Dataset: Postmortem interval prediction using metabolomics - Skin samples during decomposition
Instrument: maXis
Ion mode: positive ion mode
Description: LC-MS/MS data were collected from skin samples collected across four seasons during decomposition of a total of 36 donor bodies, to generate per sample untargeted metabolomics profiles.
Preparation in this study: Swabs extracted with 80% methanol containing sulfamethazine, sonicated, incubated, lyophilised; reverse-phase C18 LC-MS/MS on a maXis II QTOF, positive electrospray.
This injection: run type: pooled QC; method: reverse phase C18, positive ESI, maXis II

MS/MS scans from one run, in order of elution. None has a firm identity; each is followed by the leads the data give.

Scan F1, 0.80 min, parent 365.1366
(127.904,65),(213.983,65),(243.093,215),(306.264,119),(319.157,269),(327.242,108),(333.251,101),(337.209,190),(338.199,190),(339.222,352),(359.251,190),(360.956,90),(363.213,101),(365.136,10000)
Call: Tentative composition C20H22NaO5+. Another ion of the same compound would help confirm this.

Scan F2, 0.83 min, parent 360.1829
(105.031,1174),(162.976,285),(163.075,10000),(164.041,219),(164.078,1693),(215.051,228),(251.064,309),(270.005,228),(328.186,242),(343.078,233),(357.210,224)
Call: Likely Di(propylene glycol) dibenzoate, CC(COCC(C)OC(=O)c1ccccc1)OC(=O)c1ccccc1 or a close isomer (C20H22O5, [M+NH4]+). Likely class: Benzene and substituted derivatives. A better scan would help confirm this. (p = 0.78).
Fragment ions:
  163.075: C10H11O2+
Structure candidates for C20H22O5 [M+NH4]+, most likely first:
  Di(propylene glycol) dibenzoate, CC(COCC(C)OC(=O)c1ccccc1)OC(=O)c1ccccc1, p=0.46
  2-(2-benzoyloxypropoxy)propyl benzoate, CC(COC(=O)c1ccccc1)OCC(C)OC(=O)c1ccccc1, p=0.19
  2-(1-benzoyloxypropan-2-yloxy)propyl benzoate, CC(COC(=O)c1ccccc1)OC(C)COC(=O)c1ccccc1, p=0.09
  3-(3-benzoyloxypropoxy)propyl benzoate, O=C(OCCCOCCCOC(=O)c1ccccc1)c1ccccc1, p=0.08
  none of these, p=0.18

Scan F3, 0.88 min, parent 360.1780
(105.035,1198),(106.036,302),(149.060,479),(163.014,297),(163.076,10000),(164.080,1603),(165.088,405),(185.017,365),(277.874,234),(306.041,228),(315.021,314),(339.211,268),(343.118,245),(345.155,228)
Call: Likely Di(propylene glycol) dibenzoate, CC(COCC(C)OC(=O)c1ccccc1)OC(=O)c1ccccc1 or a close isomer (C20H22O5, [M+NH4]+). Likely class: Benzene and substituted derivatives. A better scan would help confirm this. (p = 0.79).
Fragment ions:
  163.076: C10H11O2+
  149.060: C9H9O2+
  105.035: C7H5O+
Structure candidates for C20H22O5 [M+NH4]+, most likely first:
  Di(propylene glycol) dibenzoate, CC(COCC(C)OC(=O)c1ccccc1)OC(=O)c1ccccc1, p=0.46
  2-(2-benzoyloxypropoxy)propyl benzoate, CC(COC(=O)c1ccccc1)OCC(C)OC(=O)c1ccccc1, p=0.19
  2-(1-benzoyloxypropan-2-yloxy)propyl benzoate, CC(COC(=O)c1ccccc1)OC(C)COC(=O)c1ccccc1, p=0.09
  3-(3-benzoyloxypropoxy)propyl benzoate, O=C(OCCCOCCCOC(=O)c1ccccc1)c1ccccc1, p=0.08
  none of these, p=0.18

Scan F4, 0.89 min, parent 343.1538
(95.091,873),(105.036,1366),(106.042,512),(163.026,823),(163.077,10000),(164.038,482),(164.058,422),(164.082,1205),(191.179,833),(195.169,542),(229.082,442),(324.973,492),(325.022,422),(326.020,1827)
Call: Likely Di(propylene glycol) dibenzoate, CC(COCC(C)OC(=O)c1ccccc1)OC(=O)c1ccccc1 (C20H22O5, [M+H]+). A better scan would help confirm this. (p = 0.76).
Fragment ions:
  163.077: C10H11O2+ (piece *CC(C)OC(=O)c1ccccc1)
Structure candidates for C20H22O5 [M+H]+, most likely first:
  Di(propylene glycol) dibenzoate, CC(COCC(C)OC(=O)c1ccccc1)OC(=O)c1ccccc1, p=0.76
  3-(3-benzoyloxypropoxy)propyl benzoate, O=C(OCCCOCCCOC(=O)c1ccccc1)c1ccccc1, p=0.06
  2-(2-benzoyloxypropoxy)propyl benzoate, CC(COC(=O)c1ccccc1)OCC(C)OC(=O)c1ccccc1, p=0.05
  none of these, p=0.13

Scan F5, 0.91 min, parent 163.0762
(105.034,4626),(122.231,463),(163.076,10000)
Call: The ion is C10H11O2+. A better scan would help confirm this. (p = 0.96).
Fragment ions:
  163.076: C10H11O2+ (precursor)
  105.034: C7H5O+ loss of C3H6O
Structure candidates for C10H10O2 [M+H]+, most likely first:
  Benzoylacetone, CC(=O)CC(=O)c1ccccc1, p=0.26
  Allyl benzoate, C=CCOC(=O)c1ccccc1, p=0.18
  none of these, p=0.56

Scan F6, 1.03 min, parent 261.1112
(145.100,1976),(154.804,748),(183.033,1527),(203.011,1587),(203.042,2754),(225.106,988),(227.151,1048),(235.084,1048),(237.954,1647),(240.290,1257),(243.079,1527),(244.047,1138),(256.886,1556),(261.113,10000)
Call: Tentative composition C15H17O4+. A better scan would help confirm this.

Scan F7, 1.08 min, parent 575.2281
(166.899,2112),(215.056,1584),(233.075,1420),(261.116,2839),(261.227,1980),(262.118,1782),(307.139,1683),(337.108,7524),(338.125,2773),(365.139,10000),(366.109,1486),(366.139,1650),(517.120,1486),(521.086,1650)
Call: Likely formula C31H36O9 ([M+Na]+, ion C31H36NaO9+). A better scan would help confirm this. (p = 0.71).
Fragment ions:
  215.056: C9H11O6+

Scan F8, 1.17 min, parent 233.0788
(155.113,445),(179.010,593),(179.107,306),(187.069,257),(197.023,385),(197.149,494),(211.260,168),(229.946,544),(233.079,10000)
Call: Tentative composition C11H14NaO4+. Another ion of the same compound would help confirm this.

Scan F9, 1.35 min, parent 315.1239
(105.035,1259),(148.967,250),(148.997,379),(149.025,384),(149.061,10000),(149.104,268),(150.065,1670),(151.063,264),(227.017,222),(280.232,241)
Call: Likely Diethylene glycol dibenzoate, O=C(OCCOCCOC(=O)c1ccccc1)c1ccccc1 (C18H18O5, [M+H]+). (p = 0.88).
Fragment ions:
  149.061: C9H9O2+ (piece *CCOC(=O)c1ccccc1)
  105.035: C7H5O+ benzoyl
Structure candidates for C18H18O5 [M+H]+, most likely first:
  Diethylene glycol dibenzoate, O=C(OCCOCCOC(=O)c1ccccc1)c1ccccc1, p=0.88
  none of these, p=0.12

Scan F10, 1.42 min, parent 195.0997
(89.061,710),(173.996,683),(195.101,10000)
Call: Tentative composition C11H15O3+. A better scan would help confirm this. (p = 0.75).
Structure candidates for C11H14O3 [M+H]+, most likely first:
  4-(1,3-benzodioxol-5-yl)butan-2-ol, CC(O)CCc1ccc2c(c1)OCO2, p=0.20
  none of these, p=0.80

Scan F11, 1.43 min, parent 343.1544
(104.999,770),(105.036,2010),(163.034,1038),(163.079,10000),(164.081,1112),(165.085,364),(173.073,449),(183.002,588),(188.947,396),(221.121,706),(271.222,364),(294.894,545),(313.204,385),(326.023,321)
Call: Tentative composition C20H23O5+. A better scan would help confirm this. Some main peaks are unassigned, so the spectrum may be mixed.

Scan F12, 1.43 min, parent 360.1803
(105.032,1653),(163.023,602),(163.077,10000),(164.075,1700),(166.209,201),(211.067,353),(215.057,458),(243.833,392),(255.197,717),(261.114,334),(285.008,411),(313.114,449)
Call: [M+NH4]+ of C20H22O5; best candidate, uncertain: Di(propylene glycol) dibenzoate, CC(COCC(C)OC(=O)c1ccccc1)OC(=O)c1ccccc1. Likely class: Benzene and substituted derivatives. (p = 0.61).
Fragment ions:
  163.077: C10H11O2+
  105.032: C7H5O+
Structure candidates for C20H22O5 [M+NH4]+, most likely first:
  Di(propylene glycol) dibenzoate, CC(COCC(C)OC(=O)c1ccccc1)OC(=O)c1ccccc1, p=0.61
  2-(2-benzoyloxypropoxy)propyl benzoate, CC(COC(=O)c1ccccc1)OCC(C)OC(=O)c1ccccc1, p=0.14
  2-(1-benzoyloxypropan-2-yloxy)propyl benzoate, CC(COC(=O)c1ccccc1)OC(C)COC(=O)c1ccccc1, p=0.06
  3-(3-benzoyloxypropoxy)propyl benzoate, O=C(OCCCOCCCOC(=O)c1ccccc1)c1ccccc1, p=0.04
  none of these, p=0.15

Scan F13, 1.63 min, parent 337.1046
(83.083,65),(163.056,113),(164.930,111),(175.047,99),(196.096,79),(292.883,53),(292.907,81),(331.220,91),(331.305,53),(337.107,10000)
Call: Tentative composition C20H17O5+. A better scan would help confirm this.

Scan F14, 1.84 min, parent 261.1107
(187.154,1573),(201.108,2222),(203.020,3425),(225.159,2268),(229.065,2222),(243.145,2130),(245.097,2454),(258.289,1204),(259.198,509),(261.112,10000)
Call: The ion is C15H17O4+. A better scan would help confirm this. Some main peaks are unassigned, so the spectrum may be mixed.

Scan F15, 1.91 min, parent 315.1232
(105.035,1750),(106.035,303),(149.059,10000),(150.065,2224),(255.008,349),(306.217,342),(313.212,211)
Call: Likely Diethylene glycol dibenzoate, O=C(OCCOCCOC(=O)c1ccccc1)c1ccccc1 (C18H18O5, [M+H]+). (p = 0.84).
Fragment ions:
  149.059: C9H9O2+ (piece *CCOC(=O)c1ccccc1)
  105.035: C7H5O+ benzoyl
Structure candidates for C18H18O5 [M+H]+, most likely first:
  Diethylene glycol dibenzoate, O=C(OCCOCCOC(=O)c1ccccc1)c1ccccc1, p=0.84
  none of these, p=0.16

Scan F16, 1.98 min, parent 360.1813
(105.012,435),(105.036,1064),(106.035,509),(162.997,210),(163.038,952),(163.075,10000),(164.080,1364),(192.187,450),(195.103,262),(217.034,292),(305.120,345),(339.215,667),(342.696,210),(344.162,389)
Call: The ion is C20H26NO5+. A better scan would help confirm this. (p = 0.93).
Fragment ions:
  163.075: C10H11O2+
  163.038: C9H7O3+

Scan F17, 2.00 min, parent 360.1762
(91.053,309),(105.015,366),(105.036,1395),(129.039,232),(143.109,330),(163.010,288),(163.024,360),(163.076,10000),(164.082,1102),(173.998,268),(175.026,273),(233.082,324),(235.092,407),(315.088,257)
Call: The ion is C20H26NO5+. A better scan would help confirm this. (p = 0.91).
Fragment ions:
  163.076: C10H11O2+

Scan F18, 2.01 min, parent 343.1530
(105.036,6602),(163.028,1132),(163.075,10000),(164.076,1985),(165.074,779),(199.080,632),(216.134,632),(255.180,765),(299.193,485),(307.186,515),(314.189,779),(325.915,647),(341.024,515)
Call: Likely Di(propylene glycol) dibenzoate, CC(COCC(C)OC(=O)c1ccccc1)OC(=O)c1ccccc1 (C20H22O5, [M+H]+). A better scan would help confirm this. (p = 0.72).
Fragment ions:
  163.075: C10H11O2+ (piece *CC(C)OC(=O)c1ccccc1)
Structure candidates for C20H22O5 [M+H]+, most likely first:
  Di(propylene glycol) dibenzoate, CC(COCC(C)OC(=O)c1ccccc1)OC(=O)c1ccccc1, p=0.72
  2-(2-benzoyloxypropoxy)propyl benzoate, CC(COC(=O)c1ccccc1)OCC(C)OC(=O)c1ccccc1, p=0.12
  2-(1-benzoyloxypropan-2-yloxy)propyl benzoate, CC(COC(=O)c1ccccc1)OC(C)COC(=O)c1ccccc1, p=0.03
  none of these, p=0.13

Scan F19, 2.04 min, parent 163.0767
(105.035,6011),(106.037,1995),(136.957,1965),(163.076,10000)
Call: The ion is C10H11O2+. A better scan would help confirm this. (p = 0.95).
Fragment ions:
  163.076: C10H11O2+ (precursor)
  105.035: C7H5O+ loss of C3H6O
Structure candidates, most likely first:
  Benzoylacetone, CC(=O)CC(=O)c1ccccc1 as [M+H]+, p=0.25
  Allyl benzoate, C=CCOC(=O)c1ccccc1 as [M+H]+, p=0.13
  3-hydroxypropyl benzoate, O=C(OCCCO)c1ccccc1 as [M+H-H2O]+, p=0.03
  none of these, p=0.59

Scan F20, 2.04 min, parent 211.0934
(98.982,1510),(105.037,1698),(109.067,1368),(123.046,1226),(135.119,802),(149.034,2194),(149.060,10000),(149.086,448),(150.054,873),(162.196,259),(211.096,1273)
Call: Likely 2-(2-Hydroxyethoxy)ethyl benzoate, O=C(OCCOCCO)c1ccccc1 (C11H14O4, [M+H]+). Likely class: Benzene and substituted derivatives. A better scan would help confirm this. (p = 0.75).
Fragment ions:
  211.096: C11H15O4+ (precursor)
  149.060: C9H9O2+ (piece *CCOC(=O)c1ccccc1)
Structure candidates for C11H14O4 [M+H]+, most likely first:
  2-(2-Hydroxyethoxy)ethyl benzoate, O=C(OCCOCCO)c1ccccc1, p=0.75
  none of these, p=0.25

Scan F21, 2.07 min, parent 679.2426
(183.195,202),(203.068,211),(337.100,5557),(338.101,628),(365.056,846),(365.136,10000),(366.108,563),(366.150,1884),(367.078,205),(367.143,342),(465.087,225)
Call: Tentative composition C35H35N8O5S+. A better scan would help confirm this. (p = 0.69).
Structure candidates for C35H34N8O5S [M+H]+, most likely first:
  [C-]#[N+]C(=Cc1cc2c(s1)-c1ccc(N(C)CCOC(=O)NCc3ccc(COc4nc(N)nc5nc[nH]c45)cc3)cc1C2(C)C)C(=O)OC, p=0.24
  COC(=O)C(C#N)=Cc1cc2c(s1)-c1ccc(N(C)CCOC(=O)NCc3ccc(COc4nc(N)nc5nc[nH]c45)cc3)cc1C2(C)C, p=0.07
  none of these, p=0.69

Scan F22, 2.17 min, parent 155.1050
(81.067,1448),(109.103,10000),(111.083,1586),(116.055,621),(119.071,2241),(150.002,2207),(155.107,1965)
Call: Likely formula C9H14O2 ([M+H]+, ion C9H15O2+). A better scan would help confirm this. (p = 0.76).
Fragment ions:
  155.107: C9H15O2+ (precursor)
  109.103: C8H13+ loss of CH2O2

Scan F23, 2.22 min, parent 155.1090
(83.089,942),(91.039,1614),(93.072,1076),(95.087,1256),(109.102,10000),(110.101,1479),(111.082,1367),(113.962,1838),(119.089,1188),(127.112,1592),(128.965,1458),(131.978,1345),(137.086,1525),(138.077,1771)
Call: Mass differences fit 2 H2O to 119.089. Fragments with one fitting formula: 111.082 C7H11O+, 109.102 C8H13+, 95.087 C7H11+.

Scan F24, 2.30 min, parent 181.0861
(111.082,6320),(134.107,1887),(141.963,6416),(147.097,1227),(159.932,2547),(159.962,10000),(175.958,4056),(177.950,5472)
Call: The ion is C10H13O3+. A better scan would help confirm this.

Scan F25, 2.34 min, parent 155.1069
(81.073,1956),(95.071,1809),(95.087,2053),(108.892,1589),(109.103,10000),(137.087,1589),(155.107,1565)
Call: Likely formula C9H14O2 ([M+H]+, ion C9H15O2+).

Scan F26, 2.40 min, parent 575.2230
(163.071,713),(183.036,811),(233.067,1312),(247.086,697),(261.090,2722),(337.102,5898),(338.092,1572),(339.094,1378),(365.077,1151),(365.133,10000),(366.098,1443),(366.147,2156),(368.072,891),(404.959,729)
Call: Tentative composition C31H36NaO9+. A better scan would help confirm this. (p = 0.74).
Fragment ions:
  365.133: C20H22NaO5+
  337.102: C18H18NaO5+
  233.067: C9H13O7+

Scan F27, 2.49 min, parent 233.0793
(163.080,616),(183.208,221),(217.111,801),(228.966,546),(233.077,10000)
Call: The ion is C11H14NaO4+. Another ion of the same compound would help confirm this.

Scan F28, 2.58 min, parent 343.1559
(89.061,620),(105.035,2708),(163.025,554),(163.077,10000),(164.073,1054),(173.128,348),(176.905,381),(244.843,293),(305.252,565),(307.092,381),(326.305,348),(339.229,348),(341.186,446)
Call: [M+H]+ of C20H22O5; best candidate, uncertain: Di(propylene glycol) dibenzoate, CC(COCC(C)OC(=O)c1ccccc1)OC(=O)c1ccccc1. A better scan would help confirm this. (p = 0.58).
Fragment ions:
  163.077: C10H11O2+
  105.035: C7H5O+
Structure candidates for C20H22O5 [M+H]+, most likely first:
  Di(propylene glycol) dibenzoate, CC(COCC(C)OC(=O)c1ccccc1)OC(=O)c1ccccc1, p=0.58
  2-(2-benzoyloxypropoxy)propyl benzoate, CC(COC(=O)c1ccccc1)OCC(C)OC(=O)c1ccccc1, p=0.08
  none of these, p=0.34

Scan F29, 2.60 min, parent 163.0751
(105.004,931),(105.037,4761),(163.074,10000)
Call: The ion is C10H11O2+. A better scan would help confirm this.
